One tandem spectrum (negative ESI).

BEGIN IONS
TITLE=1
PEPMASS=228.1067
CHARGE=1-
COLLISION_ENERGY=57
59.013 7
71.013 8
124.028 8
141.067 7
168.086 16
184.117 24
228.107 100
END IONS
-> The ion is C10H15N2O4-. The selected precursor is its M+1 isotope peak. It comes off at 1.1 min.

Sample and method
Mass spectrometer: Thermo Q Exactive HF hybrid Orbitrap
Sample metadata: run type: pooled QC; material: Media; sample source: bacterial growth media; chromatography: HILIC; ACQUITY UPLC BEH Amide (150 x 2.1mm,1.7um); factor: Pool
Dataset: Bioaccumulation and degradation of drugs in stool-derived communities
